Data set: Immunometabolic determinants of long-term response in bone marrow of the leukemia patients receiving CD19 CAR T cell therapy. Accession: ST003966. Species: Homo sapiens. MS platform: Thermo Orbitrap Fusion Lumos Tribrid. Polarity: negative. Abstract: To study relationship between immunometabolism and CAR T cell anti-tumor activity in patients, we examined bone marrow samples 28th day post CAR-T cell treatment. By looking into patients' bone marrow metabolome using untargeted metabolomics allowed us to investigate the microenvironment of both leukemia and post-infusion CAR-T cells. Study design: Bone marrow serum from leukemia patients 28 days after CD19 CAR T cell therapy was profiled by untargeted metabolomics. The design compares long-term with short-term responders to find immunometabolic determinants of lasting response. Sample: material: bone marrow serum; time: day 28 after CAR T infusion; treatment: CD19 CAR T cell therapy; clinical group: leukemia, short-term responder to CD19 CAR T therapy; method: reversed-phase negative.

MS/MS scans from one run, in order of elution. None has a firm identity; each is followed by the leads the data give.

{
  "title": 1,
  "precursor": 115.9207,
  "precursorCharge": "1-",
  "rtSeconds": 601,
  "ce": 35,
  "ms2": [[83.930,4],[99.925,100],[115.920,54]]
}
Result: Likely inorganic or metal-containing ion. This scan alone may not settle the call.

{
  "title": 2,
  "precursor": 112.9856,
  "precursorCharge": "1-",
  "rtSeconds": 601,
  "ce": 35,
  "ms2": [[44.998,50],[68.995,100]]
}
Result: Likely Trifluoroacetic acid, O=C(O)C(F)(F)F (C2HF3O2, [M-H]-). Likely class: Carboxylic acids and derivatives.
Candidates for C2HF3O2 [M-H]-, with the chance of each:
  Trifluoroacetic acid, O=C(O)C(F)(F)F: 81%
  something else: 19%

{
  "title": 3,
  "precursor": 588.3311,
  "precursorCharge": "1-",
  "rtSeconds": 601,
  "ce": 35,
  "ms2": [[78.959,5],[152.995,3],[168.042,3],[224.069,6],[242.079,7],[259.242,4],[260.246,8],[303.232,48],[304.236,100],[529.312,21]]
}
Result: Tentative composition C29H51NO9P-. Much of the strong signal is not assigned to this ion.

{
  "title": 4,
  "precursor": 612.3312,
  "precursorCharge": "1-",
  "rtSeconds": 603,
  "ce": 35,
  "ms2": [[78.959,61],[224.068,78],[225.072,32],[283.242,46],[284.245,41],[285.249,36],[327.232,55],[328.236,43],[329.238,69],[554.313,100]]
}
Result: C31H51NO9P-; most likely C29H48NO7P as [M+CH3COO]-. No structure assigned. Likely class: Glycerophospholipids. Another ion of the same compound would help confirm this.

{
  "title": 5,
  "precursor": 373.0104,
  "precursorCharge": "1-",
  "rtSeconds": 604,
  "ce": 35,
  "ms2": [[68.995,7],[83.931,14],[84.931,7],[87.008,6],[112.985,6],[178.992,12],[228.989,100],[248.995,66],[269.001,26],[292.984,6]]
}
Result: Tentative formulas, best first: C16H9ClF3O5- (73% of fragment height).

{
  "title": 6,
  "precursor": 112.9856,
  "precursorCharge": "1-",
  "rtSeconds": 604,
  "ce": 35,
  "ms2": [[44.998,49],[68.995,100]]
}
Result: Likely Trifluoroacetic acid, O=C(O)C(F)(F)F (C2HF3O2, [M-H]-). Likely class: Carboxylic acids and derivatives.
Candidates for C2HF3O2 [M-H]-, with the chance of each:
  Trifluoroacetic acid, O=C(O)C(F)(F)F: 81%
  something else: 19%

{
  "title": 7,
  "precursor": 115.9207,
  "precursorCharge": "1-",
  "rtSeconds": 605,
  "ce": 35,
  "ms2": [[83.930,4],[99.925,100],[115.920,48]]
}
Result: Likely inorganic or metal-containing ion. This scan alone may not settle the call.

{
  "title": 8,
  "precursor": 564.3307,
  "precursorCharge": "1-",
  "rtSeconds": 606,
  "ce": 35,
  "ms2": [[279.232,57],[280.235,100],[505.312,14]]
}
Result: The ion is C27H51NO9P-.

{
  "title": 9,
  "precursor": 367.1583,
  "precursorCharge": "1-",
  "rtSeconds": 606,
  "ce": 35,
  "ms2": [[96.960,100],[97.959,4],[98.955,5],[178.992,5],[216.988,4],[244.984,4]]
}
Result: Likely dehydroepiandrosterone sulfate, CC12CCC3C(CC=C4CC(OS(=O)(=O)O)CCC43C)C1CCC2=O (C19H28O5S, [M-H]-). Likely class: Steroids and steroid derivatives.
Candidates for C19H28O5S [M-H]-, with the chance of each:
  dehydroepiandrosterone sulfate, CC12CCC3C(CC=C4CC(OS(=O)(=O)O)CCC43C)C1CCC2=O: 72%
  CC1CC2C(CC=C3CC(OS(=O)(=O)O)CCC32C)C2CCC(=O)C12: 5%
  something else: 23%

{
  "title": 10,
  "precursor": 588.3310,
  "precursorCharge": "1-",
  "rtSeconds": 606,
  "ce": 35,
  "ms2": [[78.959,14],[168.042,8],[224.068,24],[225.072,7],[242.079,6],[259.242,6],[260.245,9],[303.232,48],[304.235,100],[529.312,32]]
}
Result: Tentative composition C29H51NO9P-.

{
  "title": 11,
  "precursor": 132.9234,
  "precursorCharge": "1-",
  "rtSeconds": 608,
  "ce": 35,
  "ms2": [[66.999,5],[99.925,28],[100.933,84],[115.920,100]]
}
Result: Likely inorganic or metal-containing ion.

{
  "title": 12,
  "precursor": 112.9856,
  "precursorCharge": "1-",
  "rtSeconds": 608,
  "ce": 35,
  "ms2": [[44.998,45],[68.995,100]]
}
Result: Likely Trifluoroacetic acid, O=C(O)C(F)(F)F (C2HF3O2, [M-H]-). Likely class: Carboxylic acids and derivatives.
Candidates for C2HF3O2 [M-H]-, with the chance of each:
  Trifluoroacetic acid, O=C(O)C(F)(F)F: 81%
  something else: 19%

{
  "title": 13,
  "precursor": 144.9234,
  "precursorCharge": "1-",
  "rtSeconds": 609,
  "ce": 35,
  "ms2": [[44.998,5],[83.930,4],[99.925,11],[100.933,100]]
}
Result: Likely inorganic or metal-containing ion.

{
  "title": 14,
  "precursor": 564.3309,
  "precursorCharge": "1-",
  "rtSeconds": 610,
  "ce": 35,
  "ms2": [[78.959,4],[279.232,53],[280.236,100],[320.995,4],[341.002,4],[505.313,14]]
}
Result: The ion is C27H51NO9P-. Much of the strong signal is not assigned to this ion.

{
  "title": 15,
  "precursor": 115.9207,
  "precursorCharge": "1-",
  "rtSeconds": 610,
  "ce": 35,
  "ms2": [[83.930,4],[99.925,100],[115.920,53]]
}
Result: Likely inorganic or metal-containing ion. This scan alone may not settle the call.

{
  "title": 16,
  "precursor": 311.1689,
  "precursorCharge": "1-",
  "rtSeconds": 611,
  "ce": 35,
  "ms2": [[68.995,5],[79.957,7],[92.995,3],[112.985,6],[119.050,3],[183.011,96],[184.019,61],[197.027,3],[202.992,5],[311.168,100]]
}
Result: C17H27O3S-; most likely C17H28O3S as [M-H]-. No structure assigned. Likely class: Benzene and substituted derivatives.
Candidates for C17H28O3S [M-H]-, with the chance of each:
  4-undecan-2-ylbenzenesulfonic acid, CCCCCCCCCC(C)c1ccc(S(=O)(=O)O)cc1: 19%
  something else: 81%

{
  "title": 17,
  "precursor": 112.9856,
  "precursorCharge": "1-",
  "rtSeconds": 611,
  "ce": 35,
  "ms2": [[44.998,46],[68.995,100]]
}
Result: Likely Trifluoroacetic acid, O=C(O)C(F)(F)F (C2HF3O2, [M-H]-). Likely class: Carboxylic acids and derivatives.
Candidates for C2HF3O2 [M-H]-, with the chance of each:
  Trifluoroacetic acid, O=C(O)C(F)(F)F: 81%
  something else: 19%

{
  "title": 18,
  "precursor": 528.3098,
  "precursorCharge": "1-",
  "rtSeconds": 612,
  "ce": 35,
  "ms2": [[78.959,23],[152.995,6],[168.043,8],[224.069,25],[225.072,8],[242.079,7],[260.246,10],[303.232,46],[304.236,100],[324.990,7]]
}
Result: The ion is C27H47NO7P-.

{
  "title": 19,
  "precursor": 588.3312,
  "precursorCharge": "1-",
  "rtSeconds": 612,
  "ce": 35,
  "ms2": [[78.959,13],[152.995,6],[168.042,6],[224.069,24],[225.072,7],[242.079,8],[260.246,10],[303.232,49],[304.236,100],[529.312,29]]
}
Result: Tentative composition C29H51NO9P-.

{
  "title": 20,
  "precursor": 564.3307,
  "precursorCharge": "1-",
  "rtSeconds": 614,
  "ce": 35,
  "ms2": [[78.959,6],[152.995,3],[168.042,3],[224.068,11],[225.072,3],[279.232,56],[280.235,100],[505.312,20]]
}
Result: The ion is C27H51NO9P-.

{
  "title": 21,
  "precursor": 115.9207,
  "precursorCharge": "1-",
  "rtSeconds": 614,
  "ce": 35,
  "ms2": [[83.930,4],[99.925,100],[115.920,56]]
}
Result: Likely inorganic or metal-containing ion. This scan alone may not settle the call.

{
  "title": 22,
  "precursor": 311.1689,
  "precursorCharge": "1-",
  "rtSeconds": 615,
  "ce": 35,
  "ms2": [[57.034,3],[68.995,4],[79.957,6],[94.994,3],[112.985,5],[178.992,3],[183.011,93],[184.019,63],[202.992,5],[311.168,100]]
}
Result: C17H27O3S-; most likely C17H28O3S as [M-H]-. No structure assigned. Likely class: Benzene and substituted derivatives.
Candidates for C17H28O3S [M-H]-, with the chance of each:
  4-undecan-2-ylbenzenesulfonic acid, CCCCCCCCCC(C)c1ccc(S(=O)(=O)O)cc1: 19%
  something else: 81%

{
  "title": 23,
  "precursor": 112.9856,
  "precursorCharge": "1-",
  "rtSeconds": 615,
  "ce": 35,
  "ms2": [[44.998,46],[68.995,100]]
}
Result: Likely Trifluoroacetic acid, O=C(O)C(F)(F)F (C2HF3O2, [M-H]-). Likely class: Carboxylic acids and derivatives.
Candidates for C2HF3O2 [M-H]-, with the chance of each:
  Trifluoroacetic acid, O=C(O)C(F)(F)F: 81%
  something else: 19%

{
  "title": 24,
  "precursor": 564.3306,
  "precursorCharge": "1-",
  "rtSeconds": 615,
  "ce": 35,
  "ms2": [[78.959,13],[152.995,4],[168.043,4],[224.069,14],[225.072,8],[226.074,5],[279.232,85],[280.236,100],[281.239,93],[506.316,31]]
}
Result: The ion is C27H51NO9P-. Likely class: Glycerophospholipids.

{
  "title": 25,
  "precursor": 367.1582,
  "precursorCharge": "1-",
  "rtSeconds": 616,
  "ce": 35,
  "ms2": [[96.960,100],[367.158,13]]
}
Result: Likely dehydroepiandrosterone sulfate, CC12CCC3C(CC=C4CC(OS(=O)(=O)O)CCC43C)C1CCC2=O (C19H28O5S, [M-H]-). Likely class: Steroids and steroid derivatives. The spectrum may be mixed.
Candidates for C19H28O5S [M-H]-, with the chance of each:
  dehydroepiandrosterone sulfate, CC12CCC3C(CC=C4CC(OS(=O)(=O)O)CCC43C)C1CCC2=O: 72%
  CC1CC2C(CC=C3CC(OS(=O)(=O)O)CCC32C)C2CCC(=O)C12: 5%
  something else: 23%

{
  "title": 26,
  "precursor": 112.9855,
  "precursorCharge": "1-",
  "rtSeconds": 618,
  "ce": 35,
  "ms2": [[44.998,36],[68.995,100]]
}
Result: Likely Trifluoroacetic acid, O=C(O)C(F)(F)F (C2HF3O2, [M-H]-). Likely class: Carboxylic acids and derivatives.
Candidates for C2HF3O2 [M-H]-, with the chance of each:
  Trifluoroacetic acid, O=C(O)C(F)(F)F: 81%
  something else: 19%

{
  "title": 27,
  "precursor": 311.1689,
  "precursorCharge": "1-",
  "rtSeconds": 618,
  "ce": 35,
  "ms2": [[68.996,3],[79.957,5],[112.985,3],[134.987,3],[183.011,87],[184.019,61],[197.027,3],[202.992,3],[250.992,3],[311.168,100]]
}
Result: C17H27O3S-; most likely C17H28O3S as [M-H]-. No structure assigned.
Candidates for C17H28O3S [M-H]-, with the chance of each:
  4-undecan-2-ylbenzenesulfonic acid, CCCCCCCCCC(C)c1ccc(S(=O)(=O)O)cc1: 19%
  something else: 81%

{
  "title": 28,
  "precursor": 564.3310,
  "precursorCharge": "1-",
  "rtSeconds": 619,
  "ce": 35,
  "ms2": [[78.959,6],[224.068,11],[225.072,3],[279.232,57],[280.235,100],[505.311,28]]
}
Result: The ion is C27H51NO9P-.

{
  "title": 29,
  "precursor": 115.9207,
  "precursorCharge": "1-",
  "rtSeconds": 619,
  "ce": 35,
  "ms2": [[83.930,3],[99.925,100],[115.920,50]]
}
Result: Likely inorganic or metal-containing ion. This scan alone may not settle the call.

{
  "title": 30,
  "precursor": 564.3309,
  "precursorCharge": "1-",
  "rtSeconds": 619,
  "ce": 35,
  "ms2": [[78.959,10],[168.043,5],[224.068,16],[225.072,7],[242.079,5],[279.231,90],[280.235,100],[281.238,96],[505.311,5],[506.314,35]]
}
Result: The ion is C27H51NO9P-. Likely class: Glycerophospholipids.

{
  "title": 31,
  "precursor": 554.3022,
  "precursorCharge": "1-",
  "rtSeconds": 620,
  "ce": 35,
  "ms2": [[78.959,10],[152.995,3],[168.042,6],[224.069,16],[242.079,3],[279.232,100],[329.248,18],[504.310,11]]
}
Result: Tentatively the lipid LPC 18:2 (C26H50NO7P, [M+Cl]-).

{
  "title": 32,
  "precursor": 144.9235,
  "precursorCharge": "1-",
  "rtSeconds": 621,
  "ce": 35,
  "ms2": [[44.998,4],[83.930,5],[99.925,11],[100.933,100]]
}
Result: Likely inorganic or metal-containing ion.

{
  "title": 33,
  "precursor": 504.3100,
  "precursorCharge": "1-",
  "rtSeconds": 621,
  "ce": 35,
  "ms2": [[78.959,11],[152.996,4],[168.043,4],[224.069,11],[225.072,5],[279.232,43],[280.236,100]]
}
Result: C25H47NO7P-; most likely C25H48NO7P as [M-H]-. No structure assigned.

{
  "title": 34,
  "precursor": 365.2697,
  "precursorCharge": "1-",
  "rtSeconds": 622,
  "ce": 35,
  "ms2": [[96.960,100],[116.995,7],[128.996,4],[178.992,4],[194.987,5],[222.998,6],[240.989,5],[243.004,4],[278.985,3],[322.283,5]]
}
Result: The ion is C22H37O4-. This scan alone may not settle the call. Much of the strong signal is not assigned to this ion.
